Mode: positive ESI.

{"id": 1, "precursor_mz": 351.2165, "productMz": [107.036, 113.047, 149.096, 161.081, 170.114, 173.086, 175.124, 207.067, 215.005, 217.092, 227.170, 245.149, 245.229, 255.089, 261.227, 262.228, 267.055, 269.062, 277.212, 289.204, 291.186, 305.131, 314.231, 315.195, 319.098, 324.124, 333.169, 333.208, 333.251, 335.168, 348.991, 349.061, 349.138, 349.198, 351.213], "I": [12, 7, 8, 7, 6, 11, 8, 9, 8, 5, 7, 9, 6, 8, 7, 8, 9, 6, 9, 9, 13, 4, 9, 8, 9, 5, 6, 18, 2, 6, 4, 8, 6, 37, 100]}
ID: Best ion formula, uncertain: C20H31O5+. RT = 296 s

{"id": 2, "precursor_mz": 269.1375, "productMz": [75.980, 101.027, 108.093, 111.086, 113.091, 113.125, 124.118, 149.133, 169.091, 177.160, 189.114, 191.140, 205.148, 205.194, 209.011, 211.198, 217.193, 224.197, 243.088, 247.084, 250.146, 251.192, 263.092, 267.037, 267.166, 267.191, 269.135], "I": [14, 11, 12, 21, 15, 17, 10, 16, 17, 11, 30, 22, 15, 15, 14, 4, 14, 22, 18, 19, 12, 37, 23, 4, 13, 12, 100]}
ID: Best ion formula, uncertain: C12H22NaO5+. This ion alone may not settle the call. Much of the strong signal is not assigned to this ion. RT = 292 s

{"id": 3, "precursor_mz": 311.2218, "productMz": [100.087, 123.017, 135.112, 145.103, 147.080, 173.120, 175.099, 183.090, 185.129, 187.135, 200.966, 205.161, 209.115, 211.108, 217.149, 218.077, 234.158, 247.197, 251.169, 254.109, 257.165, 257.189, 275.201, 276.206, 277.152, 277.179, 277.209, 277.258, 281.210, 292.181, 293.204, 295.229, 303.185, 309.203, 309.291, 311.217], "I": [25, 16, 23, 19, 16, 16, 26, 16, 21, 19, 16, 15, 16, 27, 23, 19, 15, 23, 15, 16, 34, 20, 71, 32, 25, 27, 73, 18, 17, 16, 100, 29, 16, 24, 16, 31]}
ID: Best ion formula, uncertain: C18H31O4+. This scan alone may not settle the call. Much of the strong signal is not assigned to this ion. RT = 297 s

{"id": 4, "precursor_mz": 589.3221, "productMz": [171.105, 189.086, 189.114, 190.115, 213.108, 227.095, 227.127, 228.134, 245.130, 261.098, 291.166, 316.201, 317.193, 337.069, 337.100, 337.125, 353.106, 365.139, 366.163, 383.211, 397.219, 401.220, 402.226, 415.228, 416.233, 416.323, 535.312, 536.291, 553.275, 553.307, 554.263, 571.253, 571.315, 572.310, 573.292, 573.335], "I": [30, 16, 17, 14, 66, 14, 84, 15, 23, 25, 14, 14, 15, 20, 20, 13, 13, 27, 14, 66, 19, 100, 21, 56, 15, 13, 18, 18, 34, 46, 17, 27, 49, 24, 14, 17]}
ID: Best ion formula, uncertain: C29H49O12+. RT = 303 s.
Peaks: 573.292 C28H45O12+ (CH4 lost) | 571.315 C29H47O11+ (H2O lost) | 553.307 C29H45O10+ (2 H2O lost) | 535.312 C26H47O11+ (C3H2O lost) | 415.228 C21H35O8+ (C8H14O4 lost) | 401.220 C20H33O8+ (C9H16O4 lost) | 397.219 C21H33O7+ (C8H16O5 lost) | 383.211 C20H31O7+ | 353.106 C13H21O11+ | 261.098 C11H17O7+ | 245.130 C19H17+ | 227.127 C12H19O4+ | 189.114 C9H17O4+

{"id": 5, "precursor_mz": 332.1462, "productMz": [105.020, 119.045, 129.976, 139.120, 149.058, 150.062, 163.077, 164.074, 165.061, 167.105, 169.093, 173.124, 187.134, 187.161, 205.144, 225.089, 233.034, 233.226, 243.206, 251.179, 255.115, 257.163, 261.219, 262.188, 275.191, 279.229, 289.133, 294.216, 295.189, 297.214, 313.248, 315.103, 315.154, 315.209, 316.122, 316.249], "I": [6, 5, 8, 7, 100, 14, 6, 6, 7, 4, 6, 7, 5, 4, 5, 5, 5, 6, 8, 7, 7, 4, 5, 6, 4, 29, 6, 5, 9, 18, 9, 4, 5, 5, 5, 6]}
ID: Best ion formula, uncertain: C18H22NO5+. Confidence 0.58. RT = 293 s.
Peaks: 225.089 C15H13O2+ (C3H9NO3 lost) | 149.058 C9H9O2+ (C9H13NO3 lost) | 129.976 C3NO5+

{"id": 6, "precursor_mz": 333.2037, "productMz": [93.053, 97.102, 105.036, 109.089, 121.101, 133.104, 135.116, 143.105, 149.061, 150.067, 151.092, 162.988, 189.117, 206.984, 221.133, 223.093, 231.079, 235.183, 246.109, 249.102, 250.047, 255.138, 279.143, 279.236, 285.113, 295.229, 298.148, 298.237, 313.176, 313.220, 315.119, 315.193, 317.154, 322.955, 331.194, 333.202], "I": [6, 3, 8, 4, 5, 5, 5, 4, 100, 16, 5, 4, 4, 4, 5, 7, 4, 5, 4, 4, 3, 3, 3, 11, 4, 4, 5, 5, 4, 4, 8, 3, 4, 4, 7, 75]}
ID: Best ion formula, uncertain: C20H29O4+. Confidence 0.60. RT = 292 s.
Peaks: 333.202 C20H29O4+ precursor | 221.133 C17H17+ (C3H12O4 lost) | 149.061 C9H9O2+ (C11H20O2 lost) | 143.105 C8H15O2+ (C12H14O2 lost) | 135.116 C10H15+ (C10H14O4 lost) | 121.101 C9H13+ | 93.053 C3H9O3+

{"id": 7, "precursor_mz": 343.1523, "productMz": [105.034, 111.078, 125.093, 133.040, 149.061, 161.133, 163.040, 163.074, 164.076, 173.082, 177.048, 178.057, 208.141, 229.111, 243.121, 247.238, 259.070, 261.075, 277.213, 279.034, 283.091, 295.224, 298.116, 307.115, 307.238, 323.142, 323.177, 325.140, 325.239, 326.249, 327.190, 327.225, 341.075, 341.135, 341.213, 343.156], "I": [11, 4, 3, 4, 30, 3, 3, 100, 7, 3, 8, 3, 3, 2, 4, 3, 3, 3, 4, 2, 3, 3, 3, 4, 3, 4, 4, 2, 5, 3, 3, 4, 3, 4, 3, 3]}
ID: Likely Di(propylene glycol) dibenzoate, CC(COCC(C)OC(=O)c1ccccc1)OC(=O)c1ccccc1 (C20H22O5, [M+H]+). Confidence 0.83. RT = 306 s.
Chance of each structure for C20H22O5 [M+H]+: Di(propylene glycol) dibenzoate, CC(COCC(C)OC(=O)c1ccccc1)OC(=O)c1ccccc1 (83%) | 2-(2-benzoyloxypropoxy)propyl benzoate, CC(COC(=O)c1ccccc1)OCC(C)OC(=O)c1ccccc1 (4%) | other (13%)
Peaks: 343.156 C20H23O5+ precursor | 243.121 C12H19O5+ (C8H4 lost) | 163.074 C10H11O2+ (C10H12O3 lost) | 149.061 C9H9O2+ (C11H14O3 lost) | 105.034 C7H5O+ benzoyl

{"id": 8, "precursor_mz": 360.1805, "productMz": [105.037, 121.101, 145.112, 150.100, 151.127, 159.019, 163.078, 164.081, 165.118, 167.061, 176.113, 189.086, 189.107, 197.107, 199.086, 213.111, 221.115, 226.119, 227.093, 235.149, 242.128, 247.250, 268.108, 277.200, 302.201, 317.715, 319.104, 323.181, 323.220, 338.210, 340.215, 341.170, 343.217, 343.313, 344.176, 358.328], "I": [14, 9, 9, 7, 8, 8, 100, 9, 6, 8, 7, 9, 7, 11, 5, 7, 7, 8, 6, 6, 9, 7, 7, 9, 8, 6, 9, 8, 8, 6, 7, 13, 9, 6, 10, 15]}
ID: Best ion formula, uncertain: C20H26NO5+. Much of the strong signal is not assigned to this ion. RT = 297 s

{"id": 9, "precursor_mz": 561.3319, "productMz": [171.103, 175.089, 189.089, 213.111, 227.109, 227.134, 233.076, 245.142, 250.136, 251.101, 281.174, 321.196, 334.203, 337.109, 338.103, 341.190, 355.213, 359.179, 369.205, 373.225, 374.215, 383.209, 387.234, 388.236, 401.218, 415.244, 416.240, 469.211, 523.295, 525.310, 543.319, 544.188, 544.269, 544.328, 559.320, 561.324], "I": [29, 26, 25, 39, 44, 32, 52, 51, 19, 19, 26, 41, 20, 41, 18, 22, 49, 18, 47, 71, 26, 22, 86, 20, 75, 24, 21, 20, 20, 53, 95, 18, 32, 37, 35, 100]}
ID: Best ion formula, uncertain: C28H49O11+. This scan alone may not settle the call. Confidence 0.69. RT = 296 s.
Peaks: 543.319 C28H47O10+ (H2O lost) | 525.310 C28H45O9+ (2 H2O lost) | 415.244 C25H35O5+ (C3H14O6 lost) | 401.218 C20H33O8+ (C8H16O3 lost) | 387.234 C20H35O7+ (C8H14O4 lost) | 383.209 C20H31O7+ (C8H18O4 lost) | 373.225 C19H33O7+ (C9H16O4 lost) | 355.213 C19H31O6+ | 281.174 C16H25O4+ | 227.109 C15H15O2+ | 213.111 C11H17O4+ | 189.089 C12H13O2+ | 171.103 C9H15O3+

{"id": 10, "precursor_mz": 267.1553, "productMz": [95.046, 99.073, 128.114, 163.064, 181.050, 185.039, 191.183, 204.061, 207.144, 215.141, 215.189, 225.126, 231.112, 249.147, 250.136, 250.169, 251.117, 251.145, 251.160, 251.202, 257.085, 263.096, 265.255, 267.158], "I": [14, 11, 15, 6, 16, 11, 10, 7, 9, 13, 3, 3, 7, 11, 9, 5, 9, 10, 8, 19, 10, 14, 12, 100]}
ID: Best ion formula, uncertain: C15H23O4+. This scan alone may not settle the call. RT = 298 s

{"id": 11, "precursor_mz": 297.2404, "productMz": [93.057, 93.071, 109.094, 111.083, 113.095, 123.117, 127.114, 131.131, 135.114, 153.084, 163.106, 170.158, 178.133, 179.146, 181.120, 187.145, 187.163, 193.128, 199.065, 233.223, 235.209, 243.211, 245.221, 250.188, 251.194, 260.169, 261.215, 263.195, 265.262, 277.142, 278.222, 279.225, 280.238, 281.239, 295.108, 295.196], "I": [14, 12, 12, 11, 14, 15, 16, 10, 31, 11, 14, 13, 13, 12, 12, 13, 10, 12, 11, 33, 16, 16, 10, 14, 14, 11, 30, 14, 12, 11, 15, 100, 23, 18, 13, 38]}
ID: Ion formula C18H33O3+; adduct and structure open. This scan alone may not settle the call. Much of the strong signal is not assigned to this ion. RT = 296 s

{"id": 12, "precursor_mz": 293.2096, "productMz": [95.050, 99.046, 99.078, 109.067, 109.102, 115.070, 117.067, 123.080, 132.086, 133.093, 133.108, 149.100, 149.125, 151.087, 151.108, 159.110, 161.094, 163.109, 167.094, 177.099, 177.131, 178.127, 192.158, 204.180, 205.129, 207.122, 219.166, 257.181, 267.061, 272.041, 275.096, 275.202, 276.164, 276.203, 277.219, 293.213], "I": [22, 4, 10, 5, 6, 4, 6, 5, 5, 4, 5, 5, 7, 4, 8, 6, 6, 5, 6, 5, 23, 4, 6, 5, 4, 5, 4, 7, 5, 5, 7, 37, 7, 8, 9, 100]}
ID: Best ion formula, uncertain: C18H29O3+. RT = 289 s

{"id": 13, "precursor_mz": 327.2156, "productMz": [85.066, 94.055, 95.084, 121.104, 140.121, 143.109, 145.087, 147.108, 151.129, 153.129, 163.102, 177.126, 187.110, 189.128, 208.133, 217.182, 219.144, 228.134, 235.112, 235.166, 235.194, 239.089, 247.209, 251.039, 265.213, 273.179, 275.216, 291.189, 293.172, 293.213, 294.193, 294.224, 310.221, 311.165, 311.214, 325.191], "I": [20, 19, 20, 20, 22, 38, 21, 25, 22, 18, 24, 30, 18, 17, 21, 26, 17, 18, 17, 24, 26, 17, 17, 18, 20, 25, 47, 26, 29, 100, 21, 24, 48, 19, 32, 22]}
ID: Ion formula C18H31O5+; adduct and structure open. This scan alone may not settle the call. Much of the strong signal is not assigned to this ion. RT = 306 s

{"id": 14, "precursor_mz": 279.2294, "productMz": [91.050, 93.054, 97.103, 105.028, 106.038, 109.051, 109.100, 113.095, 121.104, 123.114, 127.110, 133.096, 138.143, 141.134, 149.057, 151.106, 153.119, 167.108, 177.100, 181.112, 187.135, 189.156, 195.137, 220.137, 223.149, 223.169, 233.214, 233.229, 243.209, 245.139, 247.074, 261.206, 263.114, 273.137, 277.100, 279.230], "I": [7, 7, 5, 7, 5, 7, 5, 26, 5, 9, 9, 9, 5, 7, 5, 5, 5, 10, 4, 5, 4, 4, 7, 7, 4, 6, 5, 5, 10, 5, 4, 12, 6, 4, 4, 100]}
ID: Ion formula C18H31O2+; adduct and structure open. This scan alone may not settle the call. RT = 292 s

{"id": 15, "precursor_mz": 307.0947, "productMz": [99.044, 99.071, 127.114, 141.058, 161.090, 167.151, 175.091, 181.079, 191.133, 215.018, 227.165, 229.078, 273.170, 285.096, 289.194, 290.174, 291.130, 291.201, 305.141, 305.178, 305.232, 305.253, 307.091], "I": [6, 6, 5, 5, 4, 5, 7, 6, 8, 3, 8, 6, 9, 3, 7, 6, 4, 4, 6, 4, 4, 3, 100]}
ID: Best ion formula, uncertain: C17H16NaO4+. This ion alone may not settle the call. RT = 299 s

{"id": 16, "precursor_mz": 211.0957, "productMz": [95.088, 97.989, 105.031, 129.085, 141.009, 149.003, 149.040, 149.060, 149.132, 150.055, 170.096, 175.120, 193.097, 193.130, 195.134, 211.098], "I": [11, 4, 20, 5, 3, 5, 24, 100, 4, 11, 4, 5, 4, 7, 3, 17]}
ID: Likely 2-(2-Hydroxyethoxy)ethyl benzoate, O=C(OCCOCCO)c1ccccc1 (C11H14O4, [M+H]+). Class: Benzene and substituted derivatives. This scan alone may not settle the call. Confidence 0.71. RT = 299 s.
Chance of each structure for C11H14O4 [M+H]+: 2-(2-Hydroxyethoxy)ethyl benzoate, O=C(OCCOCCO)c1ccccc1 (71%) | other (29%)
Peaks: 211.098 C11H15O4+ precursor | 149.060 C9H9O2+ (C2H6O2 lost)

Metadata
Source given for the study: environmental samples
Instrument: maXis
Setting: temperate forest facility
Treatment: cadaver decomposition
Material: soil swab near human cadaver
Method: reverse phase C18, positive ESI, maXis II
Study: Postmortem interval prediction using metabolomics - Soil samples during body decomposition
